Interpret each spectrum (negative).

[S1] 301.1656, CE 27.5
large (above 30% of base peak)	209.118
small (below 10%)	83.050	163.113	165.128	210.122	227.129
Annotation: Ion C15H25O6-, likely [M-H]- of C15H26O6; structure open. Confidence 0.88.
Peak formulas, by exact mass: m/z 227.129 C12H19O4- | m/z 209.118 C12H17O3- | m/z 83.050 C5H7O-

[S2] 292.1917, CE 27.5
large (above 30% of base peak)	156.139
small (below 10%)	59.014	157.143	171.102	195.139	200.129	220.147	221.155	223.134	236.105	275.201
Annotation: [M-H]- of C17H27NO3, probably Nonivamide, CCCCCCCCC(=O)NCc1ccc(O)c(OC)c1. Likely class: Phenols. Confidence 0.73.
Ranked candidates for C17H27NO3 [M-H]-: Nonivamide, CCCCCCCCC(=O)NCc1ccc(O)c(OC)c1 (73%) | Nordihydrocapsaicin, COc1cc(CNC(=O)CCCCCC(C)C)ccc1O (16%) | none of these (11%)
Peak formulas, by exact mass: m/z 221.155 C14H21O2- | m/z 200.129 C10H18NO3- | m/z 195.139 C12H19O2- | m/z 156.139 C9H18NO- | m/z 59.014 C2H3O2-

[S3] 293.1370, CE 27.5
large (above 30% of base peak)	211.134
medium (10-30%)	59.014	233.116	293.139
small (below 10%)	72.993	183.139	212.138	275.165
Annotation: Mass differences fit C2H4O2 to 233.116. Fragments with one fitting formula: 59.014 C2H3O2-. No formula scored well. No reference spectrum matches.

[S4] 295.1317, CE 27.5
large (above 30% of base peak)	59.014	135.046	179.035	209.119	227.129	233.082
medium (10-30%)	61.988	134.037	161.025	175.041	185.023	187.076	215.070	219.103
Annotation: Formula candidates: C12H24O6P- (score 0.75, explains 58%). Assuming C12H24O6P-: fragment formulas: 215.070 C6H16O6P-, 209.119 C12H17O3-, 185.023 C4H10O6P-, 135.046 C8H7O2-, 59.014 C2H3O2-. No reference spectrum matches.

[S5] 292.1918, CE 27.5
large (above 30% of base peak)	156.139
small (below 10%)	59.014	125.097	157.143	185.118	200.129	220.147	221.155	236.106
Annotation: [M-H]- of C17H27NO3, probably Nonivamide, CCCCCCCCC(=O)NCc1ccc(O)c(OC)c1. Confidence 0.74.
Ranked candidates for C17H27NO3 [M-H]-: Nonivamide, CCCCCCCCC(=O)NCc1ccc(O)c(OC)c1 (74%) | Nordihydrocapsaicin, COc1cc(CNC(=O)CCCCCC(C)C)ccc1O (16%) | none of these (10%)
Peak formulas, by exact mass: m/z 221.155 C14H21O2- | m/z 200.129 C10H18NO3- | m/z 185.118 C10H17O3- | m/z 156.139 C9H18NO-

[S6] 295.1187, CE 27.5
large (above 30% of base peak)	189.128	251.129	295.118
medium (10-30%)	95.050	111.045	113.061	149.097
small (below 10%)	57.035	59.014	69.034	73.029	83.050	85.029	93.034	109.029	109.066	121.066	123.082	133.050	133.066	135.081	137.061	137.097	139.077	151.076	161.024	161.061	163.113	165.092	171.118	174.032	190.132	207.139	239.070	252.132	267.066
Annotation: Ion C15H19O6-, likely [M-H]- of C15H20O6; structure open. Likely class: Prenol lipids. Confidence 1.00.
Ranked candidates for C15H20O6 [M-H]-: CC(C=CC1(O)C2(C)CC(O)CC1(C)C(=O)O2)=CC(=O)O (10%) | none of these (90%)
Peak formulas, by exact mass: m/z 295.118 C15H19O6- precursor | m/z 207.139 C13H19O2- | m/z 189.128 C13H17O- | m/z 171.118 C13H15- | m/z 165.092 C10H13O2- | m/z 161.061 C10H9O2- | m/z 149.097 C10H13O- | m/z 139.077 C8H11O2- | m/z 137.097 C9H13O- | m/z 137.061 C8H9O2- | m/z 123.082 C8H11O- | m/z 121.066 C8H9O- | m/z 113.061 C6H9O2- | m/z 111.045 C6H7O2- | m/z 109.029 C6H5O2- | m/z 95.050 C6H7O- | m/z 93.034 C6H5O- | m/z 85.029 C4H5O2- | m/z 83.050 C5H7O- | m/z 59.014 C2H3O2- | m/z 57.035 C3H5O-

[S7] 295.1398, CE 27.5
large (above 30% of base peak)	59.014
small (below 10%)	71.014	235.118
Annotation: Ion C12H23O8-, likely [M+CH3COO]- of C10H20O6; structure open. Confidence 0.87.
Peak formulas, by exact mass: m/z 59.014 C2H3O2-

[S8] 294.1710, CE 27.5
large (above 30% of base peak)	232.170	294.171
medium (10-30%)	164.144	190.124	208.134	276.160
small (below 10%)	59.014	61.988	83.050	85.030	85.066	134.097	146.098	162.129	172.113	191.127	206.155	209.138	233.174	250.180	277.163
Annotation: Ion C16H24NO4-, likely [M-H]- of C16H25NO4; structure open. Confidence 0.99.
Peak formulas, by exact mass: m/z 294.171 C16H24NO4- precursor | m/z 208.134 C12H18NO2- | m/z 206.155 C13H20NO- | m/z 190.124 C12H16NO- | m/z 164.144 C11H18N- | m/z 162.129 C11H16N- | m/z 85.066 C5H9O- | m/z 85.030 C4H5O2- | m/z 59.014 C2H3O2-

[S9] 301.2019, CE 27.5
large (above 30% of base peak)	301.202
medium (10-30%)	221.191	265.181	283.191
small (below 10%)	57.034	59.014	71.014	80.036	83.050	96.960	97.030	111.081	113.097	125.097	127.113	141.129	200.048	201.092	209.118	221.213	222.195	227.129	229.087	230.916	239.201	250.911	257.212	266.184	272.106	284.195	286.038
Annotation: Tentatively xi-8-Hydroxyhexadecanedioic acid, O=C(O)CCCCCCCC(O)CCCCCCC(=O)O or a related isomer (C16H30O5, [M-H]-).

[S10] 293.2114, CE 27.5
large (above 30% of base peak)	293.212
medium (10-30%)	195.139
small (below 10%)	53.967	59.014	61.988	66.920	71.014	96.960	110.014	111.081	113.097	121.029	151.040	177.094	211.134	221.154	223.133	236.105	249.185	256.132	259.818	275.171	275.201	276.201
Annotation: Mass differences fit H2O to 275.201. Fragments with one fitting formula: 113.097 C7H13O-, 71.014 C3H3O2-, 59.014 C2H3O2-. No formula scored well. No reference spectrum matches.

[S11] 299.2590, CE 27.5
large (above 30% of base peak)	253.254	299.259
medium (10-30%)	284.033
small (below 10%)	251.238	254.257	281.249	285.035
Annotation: Ion formula C18H35O3-; adduct and structure open.

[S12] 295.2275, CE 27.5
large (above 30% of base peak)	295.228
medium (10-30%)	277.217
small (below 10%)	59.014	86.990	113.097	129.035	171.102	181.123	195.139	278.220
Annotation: Ion formula C18H31O3-; adduct and structure open.

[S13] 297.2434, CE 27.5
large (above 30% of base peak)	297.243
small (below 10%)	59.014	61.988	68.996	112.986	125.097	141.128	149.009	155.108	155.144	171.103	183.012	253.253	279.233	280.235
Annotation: Ion formula C18H33O3-; adduct and structure open.

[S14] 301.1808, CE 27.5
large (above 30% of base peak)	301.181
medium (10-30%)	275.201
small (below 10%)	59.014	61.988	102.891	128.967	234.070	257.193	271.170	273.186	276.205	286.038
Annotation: Ion formula C19H25O3-; adduct and structure open.

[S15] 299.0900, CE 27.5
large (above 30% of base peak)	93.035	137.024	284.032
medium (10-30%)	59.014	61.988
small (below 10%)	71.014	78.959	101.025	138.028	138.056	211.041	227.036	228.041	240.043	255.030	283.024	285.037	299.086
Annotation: Fragments with one fitting formula: 137.024 C7H5O3-, 93.035 C6H5O-, 59.014 C2H3O2-. Possible markers: 137.024 (hydroxybenzoate), 93.035 (phenolate). No formula scored well. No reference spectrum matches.

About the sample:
Study organism: Canna indica
Acquired on: Q Exactive
Title: Reference metabolome of Canna indica, several tissues, redundant spectra removed
